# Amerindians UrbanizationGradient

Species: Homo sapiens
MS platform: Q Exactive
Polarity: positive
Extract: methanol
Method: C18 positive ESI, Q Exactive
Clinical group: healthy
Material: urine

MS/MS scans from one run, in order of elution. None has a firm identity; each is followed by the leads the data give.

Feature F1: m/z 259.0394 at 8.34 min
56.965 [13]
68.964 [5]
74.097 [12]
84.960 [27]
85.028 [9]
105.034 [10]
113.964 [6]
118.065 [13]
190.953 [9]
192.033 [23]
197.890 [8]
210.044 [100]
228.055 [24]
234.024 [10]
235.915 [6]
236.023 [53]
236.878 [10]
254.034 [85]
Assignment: Reads as metal adduct ion.

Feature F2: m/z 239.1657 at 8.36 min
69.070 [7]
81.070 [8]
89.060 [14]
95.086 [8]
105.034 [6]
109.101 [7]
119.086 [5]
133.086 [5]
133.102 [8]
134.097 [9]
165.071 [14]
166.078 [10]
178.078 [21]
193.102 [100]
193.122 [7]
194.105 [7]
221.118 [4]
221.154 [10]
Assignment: Fragments: 221.154 C14H21O2+, 95.086 C7H11+, 81.070 C6H9+. The ion is C14H23O3+. Much of the strong signal is not assigned to this ion.

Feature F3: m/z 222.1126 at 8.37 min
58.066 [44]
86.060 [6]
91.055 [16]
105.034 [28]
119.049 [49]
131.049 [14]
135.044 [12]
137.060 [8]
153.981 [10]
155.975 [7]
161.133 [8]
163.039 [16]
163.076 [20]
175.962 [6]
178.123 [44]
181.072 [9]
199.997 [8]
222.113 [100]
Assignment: Mass differences fit CO2 to 178.123, C3H9N to 163.039, C3H9NO2 to 131.049. Fragment formulas: 178.123 C11H16NO+, 119.049 C8H7O+. Likely formula C12H16NO3 ([M]+, ion C12H16NO3+).
Ranked candidates for C12H16NO3 [M]+: C[N+](C)(C)C(C(=O)O)C(=O)c1ccccc1 (in silico), p=0.17 | none of these, p=0.83

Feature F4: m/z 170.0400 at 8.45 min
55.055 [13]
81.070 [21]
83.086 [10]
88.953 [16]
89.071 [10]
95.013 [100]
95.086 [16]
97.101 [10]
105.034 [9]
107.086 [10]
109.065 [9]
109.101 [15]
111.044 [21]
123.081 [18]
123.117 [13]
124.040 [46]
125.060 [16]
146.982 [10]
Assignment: Fragments with one fitting formula: 125.060 C7H9O2+, 111.044 C6H7O2+, 109.065 C7H9O+, 95.013 C5H3O2+, 55.055 C4H7+.

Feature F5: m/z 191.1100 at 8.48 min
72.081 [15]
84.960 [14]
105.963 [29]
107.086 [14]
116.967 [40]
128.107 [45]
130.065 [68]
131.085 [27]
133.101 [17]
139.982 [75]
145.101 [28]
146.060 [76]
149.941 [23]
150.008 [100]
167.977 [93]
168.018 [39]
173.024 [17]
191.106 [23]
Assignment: Fragments with one fitting formula: 128.107 C7H14NO+.

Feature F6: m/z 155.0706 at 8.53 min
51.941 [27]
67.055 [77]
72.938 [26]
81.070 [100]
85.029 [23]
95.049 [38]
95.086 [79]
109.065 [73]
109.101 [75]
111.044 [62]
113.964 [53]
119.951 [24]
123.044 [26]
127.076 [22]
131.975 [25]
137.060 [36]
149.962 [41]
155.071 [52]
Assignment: Mass differences fit H2O to 137.060, CH2O2 to 109.065, C2H4O2 to 95.049, C2H2O3 to 81.070. Fragments with one fitting formula: 123.044 C7H7O2+, 111.044 C6H7O2+, 109.065 C7H9O+, 95.086 C7H11+, 95.049 C6H7O+, 85.029 C4H5O2+, 81.070 C6H9+, 67.055 C5H7+.

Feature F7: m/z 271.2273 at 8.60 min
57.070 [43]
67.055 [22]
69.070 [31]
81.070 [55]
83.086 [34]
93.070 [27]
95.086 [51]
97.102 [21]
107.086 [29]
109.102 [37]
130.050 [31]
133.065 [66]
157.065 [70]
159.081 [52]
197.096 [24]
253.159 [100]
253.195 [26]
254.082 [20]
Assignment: The ion is C16H31O3+. This scan alone may not settle the call.

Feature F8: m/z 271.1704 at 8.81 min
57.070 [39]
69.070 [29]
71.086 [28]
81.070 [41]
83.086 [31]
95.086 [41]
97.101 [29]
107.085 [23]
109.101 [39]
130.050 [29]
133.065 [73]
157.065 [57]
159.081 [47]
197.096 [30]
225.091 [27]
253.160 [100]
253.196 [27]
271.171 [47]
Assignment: Mass differences fit H2O to 253.160. Assigned ions: 253.160 C18H21O+, 159.081 C11H11O+, 157.065 C11H9O+, 133.065 C9H9O+, 95.086 C7H11+, 81.070 C6H9+. [M+H]+ of C18H22O2; a weak lead is Estrone, CC12CCC3c4ccc(O)cc4CCC3C1CCC2=O or something close to it.
Ranked candidates for C18H22O2 [M+H]+: Estrone, CC12CCC3c4ccc(O)cc4CCC3C1CCC2=O, p=0.39 | none of these, p=0.61

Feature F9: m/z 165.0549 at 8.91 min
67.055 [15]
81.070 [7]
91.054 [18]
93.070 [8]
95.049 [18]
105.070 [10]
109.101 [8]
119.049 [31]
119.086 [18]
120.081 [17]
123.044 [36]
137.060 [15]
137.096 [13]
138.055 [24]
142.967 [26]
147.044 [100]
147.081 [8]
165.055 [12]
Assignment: Mass differences fit H2O to 147.044, C2H2O to 123.044, CH2O2 to 119.049, C2H2O3 to 91.054. Ranked ion formulas (unconfirmed): C9H9O3+ (57% of fragment height). Top candidate: [M+H]+ of C9H8O3. If C9H9O3+: fragments: 147.044 C9H7O2+, 123.044 C7H7O2+. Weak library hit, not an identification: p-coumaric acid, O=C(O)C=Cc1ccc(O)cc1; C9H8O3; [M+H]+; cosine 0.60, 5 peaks.
